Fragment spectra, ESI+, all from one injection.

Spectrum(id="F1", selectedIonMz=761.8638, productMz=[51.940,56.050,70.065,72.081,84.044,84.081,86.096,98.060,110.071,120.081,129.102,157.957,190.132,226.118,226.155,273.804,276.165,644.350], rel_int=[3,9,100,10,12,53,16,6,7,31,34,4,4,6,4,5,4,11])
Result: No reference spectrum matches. No confident formula. Fragments with one fitting formula: 110.071 C5H8N3+, 98.060 C5H8NO+, 86.096 C5H12N+, 84.081 C5H10N+, 84.044 C4H6NO+, 72.081 C4H10N+, 70.065 C4H8N+, 56.050 C3H6N+. Retention 257 s.

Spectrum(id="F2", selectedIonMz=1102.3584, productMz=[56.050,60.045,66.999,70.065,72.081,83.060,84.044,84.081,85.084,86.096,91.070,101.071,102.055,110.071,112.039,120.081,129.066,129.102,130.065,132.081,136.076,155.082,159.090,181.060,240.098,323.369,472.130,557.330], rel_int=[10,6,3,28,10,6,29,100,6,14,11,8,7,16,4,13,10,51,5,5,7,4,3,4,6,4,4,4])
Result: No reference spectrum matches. No confident formula. Fragments with one fitting formula: 136.076 C8H10NO+, 129.066 C5H9N2O2+, 110.071 C5H8N3+, 102.055 C4H8NO2+, 101.071 C4H9N2O+, 86.096 C5H12N+, 84.081 C5H10N+, 84.044 C4H6NO+, 83.060 C4H7N2+, 72.081 C4H10N+, 70.065 C4H8N+, 60.045 C2H6NO+, 56.050 C3H6N+. Retention 265 s.

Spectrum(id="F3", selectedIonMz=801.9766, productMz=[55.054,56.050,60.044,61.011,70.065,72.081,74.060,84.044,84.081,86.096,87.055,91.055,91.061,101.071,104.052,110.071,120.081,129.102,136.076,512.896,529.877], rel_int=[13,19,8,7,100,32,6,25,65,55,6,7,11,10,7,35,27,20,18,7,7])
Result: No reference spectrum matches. No confident formula. Fragments with one fitting formula: 136.076 C8H10NO+, 110.071 C5H8N3+, 101.071 C4H9N2O+, 91.055 C7H7+, 87.055 C3H7N2O+, 86.096 C5H12N+, 84.081 C5H10N+, 84.044 C4H6NO+, 74.060 C3H8NO+, 72.081 C4H10N+, 70.065 C4H8N+, 60.044 C2H6NO+, 56.050 C3H6N+, 55.054 C4H7+. Retention 286 s.

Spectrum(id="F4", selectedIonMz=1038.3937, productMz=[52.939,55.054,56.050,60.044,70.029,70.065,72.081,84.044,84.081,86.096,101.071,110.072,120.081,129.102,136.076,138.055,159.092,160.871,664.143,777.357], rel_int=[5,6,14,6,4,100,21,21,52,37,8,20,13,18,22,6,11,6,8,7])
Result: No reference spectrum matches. No confident formula. Fragments with one fitting formula: 159.092 C10H11N2+, 138.055 C7H8NO2+, 136.076 C8H10NO+, 110.072 C5H8N3+, 101.071 C4H9N2O+, 86.096 C5H12N+, 84.081 C5H10N+, 84.044 C4H6NO+, 72.081 C4H10N+, 70.065 C4H8N+, 60.044 C2H6NO+, 56.050 C3H6N+, 55.054 C4H7+. Retention 286 s.

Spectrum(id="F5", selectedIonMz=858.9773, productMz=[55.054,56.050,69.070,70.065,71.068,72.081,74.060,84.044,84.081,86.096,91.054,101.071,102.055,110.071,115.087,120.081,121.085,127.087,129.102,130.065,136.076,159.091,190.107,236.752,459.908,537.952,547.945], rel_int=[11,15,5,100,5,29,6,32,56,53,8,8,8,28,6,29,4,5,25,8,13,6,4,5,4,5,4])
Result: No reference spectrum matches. No confident formula. Fragments with one fitting formula: 136.076 C8H10NO+, 130.065 C9H8N+, 115.087 C5H11N2O+, 110.071 C5H8N3+, 102.055 C4H8NO2+, 101.071 C4H9N2O+, 91.054 C7H7+, 86.096 C5H12N+, 84.081 C5H10N+, 84.044 C4H6NO+, 74.060 C3H8NO+, 72.081 C4H10N+, 70.065 C4H8N+, 56.050 C3H6N+, 55.054 C4H7+. Retention 287 s.

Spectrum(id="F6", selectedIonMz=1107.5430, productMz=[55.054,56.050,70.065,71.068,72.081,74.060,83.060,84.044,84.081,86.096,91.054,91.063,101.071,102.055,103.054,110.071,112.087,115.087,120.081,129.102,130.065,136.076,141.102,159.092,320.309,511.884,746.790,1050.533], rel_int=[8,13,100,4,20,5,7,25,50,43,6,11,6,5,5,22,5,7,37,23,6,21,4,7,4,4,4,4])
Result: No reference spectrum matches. No confident formula. Fragments with one fitting formula: 159.092 C10H11N2+, 136.076 C8H10NO+, 130.065 C9H8N+, 115.087 C5H11N2O+, 112.087 C5H10N3+, 110.071 C5H8N3+, 103.054 C8H7+, 102.055 C4H8NO2+, 101.071 C4H9N2O+, 91.054 C7H7+, 86.096 C5H12N+, 84.081 C5H10N+, 84.044 C4H6NO+, 83.060 C4H7N2+, 74.060 C3H8NO+, 72.081 C4H10N+, 70.065 C4H8N+, 56.050 C3H6N+, 55.054 C4H7+. Retention 288 s.

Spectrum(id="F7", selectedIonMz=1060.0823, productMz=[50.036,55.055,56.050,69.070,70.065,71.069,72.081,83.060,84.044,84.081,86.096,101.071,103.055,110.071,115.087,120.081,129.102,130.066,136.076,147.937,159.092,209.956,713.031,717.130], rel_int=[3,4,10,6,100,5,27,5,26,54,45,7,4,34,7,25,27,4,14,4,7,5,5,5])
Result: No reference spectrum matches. No confident formula. Fragments with one fitting formula: 159.092 C10H11N2+, 136.076 C8H10NO+, 115.087 C5H11N2O+, 110.071 C5H8N3+, 101.071 C4H9N2O+, 86.096 C5H12N+, 84.081 C5H10N+, 84.044 C4H6NO+, 83.060 C4H7N2+, 72.081 C4H10N+, 70.065 C4H8N+, 69.070 C5H9+, 56.050 C3H6N+. Retention 288 s.

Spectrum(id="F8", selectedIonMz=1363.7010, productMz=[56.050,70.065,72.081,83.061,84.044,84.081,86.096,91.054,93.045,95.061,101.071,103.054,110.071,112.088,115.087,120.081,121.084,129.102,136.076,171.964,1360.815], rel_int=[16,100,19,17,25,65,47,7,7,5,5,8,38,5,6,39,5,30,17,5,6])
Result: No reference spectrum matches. No confident formula. Fragments with one fitting formula: 136.076 C8H10NO+, 115.087 C5H11N2O+, 110.071 C5H8N3+, 103.054 C8H7+, 101.071 C4H9N2O+, 93.045 C5H5N2+, 91.054 C7H7+, 86.096 C5H12N+, 84.081 C5H10N+, 84.044 C4H6NO+, 83.061 C4H7N2+, 72.081 C4H10N+, 70.065 C4H8N+, 56.050 C3H6N+. Retention 289 s.

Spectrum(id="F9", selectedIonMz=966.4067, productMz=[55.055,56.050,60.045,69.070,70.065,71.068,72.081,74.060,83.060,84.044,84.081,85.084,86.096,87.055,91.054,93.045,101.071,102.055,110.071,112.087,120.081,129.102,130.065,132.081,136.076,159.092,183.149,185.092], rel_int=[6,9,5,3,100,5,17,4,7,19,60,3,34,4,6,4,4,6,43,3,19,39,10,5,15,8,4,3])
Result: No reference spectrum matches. No confident formula. Fragments with one fitting formula: 159.092 C10H11N2+, 136.076 C8H10NO+, 132.081 C9H10N+, 130.065 C9H8N+, 110.071 C5H8N3+, 102.055 C4H8NO2+, 91.054 C7H7+, 86.096 C5H12N+, 84.081 C5H10N+, 84.044 C4H6NO+, 83.060 C4H7N2+, 72.081 C4H10N+, 70.065 C4H8N+, 56.050 C3H6N+, 55.055 C4H7+. Retention 289 s.

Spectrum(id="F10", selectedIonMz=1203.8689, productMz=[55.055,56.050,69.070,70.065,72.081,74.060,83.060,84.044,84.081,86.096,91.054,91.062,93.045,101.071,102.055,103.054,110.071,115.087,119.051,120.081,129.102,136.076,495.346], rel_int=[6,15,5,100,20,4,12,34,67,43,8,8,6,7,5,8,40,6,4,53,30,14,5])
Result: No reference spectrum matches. No confident formula. Fragments with one fitting formula: 136.076 C8H10NO+, 115.087 C5H11N2O+, 110.071 C5H8N3+, 103.054 C8H7+, 102.055 C4H8NO2+, 101.071 C4H9N2O+, 93.045 C5H5N2+, 91.054 C7H7+, 86.096 C5H12N+, 84.081 C5H10N+, 84.044 C4H6NO+, 83.060 C4H7N2+, 72.081 C4H10N+, 70.065 C4H8N+, 56.050 C3H6N+, 55.055 C4H7+. Retention 289 s.

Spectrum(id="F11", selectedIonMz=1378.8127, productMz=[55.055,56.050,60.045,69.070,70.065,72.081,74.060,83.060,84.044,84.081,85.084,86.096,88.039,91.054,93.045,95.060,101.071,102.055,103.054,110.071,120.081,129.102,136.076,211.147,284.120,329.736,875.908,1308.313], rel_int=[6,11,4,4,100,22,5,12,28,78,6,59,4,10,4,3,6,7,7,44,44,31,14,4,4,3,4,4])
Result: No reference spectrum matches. No confident formula. Fragments with one fitting formula: 136.076 C8H10NO+, 110.071 C5H8N3+, 103.054 C8H7+, 102.055 C4H8NO2+, 101.071 C4H9N2O+, 91.054 C7H7+, 86.096 C5H12N+, 84.081 C5H10N+, 84.044 C4H6NO+, 83.060 C4H7N2+, 72.081 C4H10N+, 70.065 C4H8N+, 56.050 C3H6N+, 55.055 C4H7+. Retention 290 s.

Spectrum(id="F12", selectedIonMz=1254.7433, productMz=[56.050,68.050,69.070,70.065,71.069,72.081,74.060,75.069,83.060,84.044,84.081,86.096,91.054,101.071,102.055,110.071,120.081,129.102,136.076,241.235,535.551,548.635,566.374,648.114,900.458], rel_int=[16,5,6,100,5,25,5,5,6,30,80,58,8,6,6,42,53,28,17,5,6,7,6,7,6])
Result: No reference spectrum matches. No confident formula. Fragments with one fitting formula: 110.071 C5H8N3+, 102.055 C4H8NO2+, 101.071 C4H9N2O+, 91.054 C7H7+, 86.096 C5H12N+, 84.081 C5H10N+, 84.044 C4H6NO+, 83.060 C4H7N2+, 74.060 C3H8NO+, 72.081 C4H10N+, 70.065 C4H8N+, 69.070 C5H9+, 56.050 C3H6N+. Retention 290 s.

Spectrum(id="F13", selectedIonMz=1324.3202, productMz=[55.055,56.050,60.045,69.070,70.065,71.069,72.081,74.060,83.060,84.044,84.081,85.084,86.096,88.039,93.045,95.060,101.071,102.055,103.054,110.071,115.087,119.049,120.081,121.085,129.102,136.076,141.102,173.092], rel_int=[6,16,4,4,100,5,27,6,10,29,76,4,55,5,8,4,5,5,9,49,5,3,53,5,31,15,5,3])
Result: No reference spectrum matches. No confident formula. Fragments with one fitting formula: 136.076 C8H10NO+, 110.071 C5H8N3+, 103.054 C8H7+, 102.055 C4H8NO2+, 101.071 C4H9N2O+, 93.045 C5H5N2+, 86.096 C5H12N+, 84.081 C5H10N+, 84.044 C4H6NO+, 83.060 C4H7N2+, 74.060 C3H8NO+, 72.081 C4H10N+, 70.065 C4H8N+, 56.050 C3H6N+, 55.055 C4H7+. Retention 291 s.

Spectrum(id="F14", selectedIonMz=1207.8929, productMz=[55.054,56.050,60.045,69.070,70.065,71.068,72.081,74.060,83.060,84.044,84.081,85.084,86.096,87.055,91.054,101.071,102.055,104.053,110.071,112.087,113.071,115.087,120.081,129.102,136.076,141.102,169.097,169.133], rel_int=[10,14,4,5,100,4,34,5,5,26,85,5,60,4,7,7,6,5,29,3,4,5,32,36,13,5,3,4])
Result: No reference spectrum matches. No confident formula. Fragments with one fitting formula: 141.102 C7H13N2O+, 136.076 C8H10NO+, 110.071 C5H8N3+, 102.055 C4H8NO2+, 101.071 C4H9N2O+, 91.054 C7H7+, 86.096 C5H12N+, 84.081 C5H10N+, 84.044 C4H6NO+, 74.060 C3H8NO+, 72.081 C4H10N+, 70.065 C4H8N+, 69.070 C5H9+, 56.050 C3H6N+, 55.054 C4H7+. Retention 293 s.

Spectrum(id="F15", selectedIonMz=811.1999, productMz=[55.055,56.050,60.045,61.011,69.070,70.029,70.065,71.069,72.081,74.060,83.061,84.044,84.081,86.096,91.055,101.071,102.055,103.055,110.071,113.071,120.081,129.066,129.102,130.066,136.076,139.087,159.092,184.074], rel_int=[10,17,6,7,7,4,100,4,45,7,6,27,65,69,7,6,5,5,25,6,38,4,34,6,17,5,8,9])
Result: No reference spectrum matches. No confident formula. Fragments with one fitting formula: 159.092 C10H11N2+, 136.076 C8H10NO+, 130.066 C9H8N+, 113.071 C5H9N2O+, 110.071 C5H8N3+, 102.055 C4H8NO2+, 101.071 C4H9N2O+, 91.055 C7H7+, 86.096 C5H12N+, 84.081 C5H10N+, 84.044 C4H6NO+, 83.061 C4H7N2+, 74.060 C3H8NO+, 72.081 C4H10N+, 70.065 C4H8N+, 69.070 C5H9+, 60.045 C2H6NO+, 56.050 C3H6N+, 55.055 C4H7+. Retention 294 s.

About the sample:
Organism or sample type: Mus musculus
Instrument: Q Exactive
Extract: 70% methanol
Material: liver
Project: BAAT knockout mouse metabolome
